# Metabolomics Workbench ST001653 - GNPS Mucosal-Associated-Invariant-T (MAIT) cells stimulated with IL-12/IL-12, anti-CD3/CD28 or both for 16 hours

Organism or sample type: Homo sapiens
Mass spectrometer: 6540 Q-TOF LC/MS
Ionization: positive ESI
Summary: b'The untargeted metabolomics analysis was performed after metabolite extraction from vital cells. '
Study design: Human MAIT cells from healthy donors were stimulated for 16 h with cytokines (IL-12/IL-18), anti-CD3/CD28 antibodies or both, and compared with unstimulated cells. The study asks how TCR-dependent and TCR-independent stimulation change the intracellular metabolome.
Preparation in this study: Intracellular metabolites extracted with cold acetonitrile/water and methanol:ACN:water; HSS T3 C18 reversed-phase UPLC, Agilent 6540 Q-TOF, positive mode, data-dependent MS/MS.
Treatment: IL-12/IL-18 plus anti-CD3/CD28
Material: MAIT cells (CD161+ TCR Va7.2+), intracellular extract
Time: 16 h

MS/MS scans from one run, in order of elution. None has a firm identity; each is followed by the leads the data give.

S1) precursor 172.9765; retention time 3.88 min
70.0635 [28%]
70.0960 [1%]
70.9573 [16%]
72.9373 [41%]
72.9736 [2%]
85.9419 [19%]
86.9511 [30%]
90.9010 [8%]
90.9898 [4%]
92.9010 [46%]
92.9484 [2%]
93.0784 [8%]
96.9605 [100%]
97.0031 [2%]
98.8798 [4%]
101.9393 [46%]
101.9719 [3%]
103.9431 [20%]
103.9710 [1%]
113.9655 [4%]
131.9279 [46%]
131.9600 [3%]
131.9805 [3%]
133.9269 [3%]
Likely inorganic or metal-containing ion. A better scan would help confirm this. Confidence 0.78.

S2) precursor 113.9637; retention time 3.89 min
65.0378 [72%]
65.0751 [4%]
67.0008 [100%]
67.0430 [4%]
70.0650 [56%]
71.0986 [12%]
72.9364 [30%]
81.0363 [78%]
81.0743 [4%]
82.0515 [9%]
Likely inorganic or metal-containing ion. A better scan would help confirm this. Confidence 0.70.

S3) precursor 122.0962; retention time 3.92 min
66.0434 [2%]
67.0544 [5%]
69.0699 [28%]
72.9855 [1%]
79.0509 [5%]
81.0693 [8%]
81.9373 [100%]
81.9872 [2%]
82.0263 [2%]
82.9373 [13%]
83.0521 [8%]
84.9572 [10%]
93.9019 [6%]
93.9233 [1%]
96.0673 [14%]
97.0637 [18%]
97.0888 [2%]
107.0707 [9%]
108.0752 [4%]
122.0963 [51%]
Best ion formula, uncertain: C8H12N+. Much of the strong signal is not assigned to this ion.
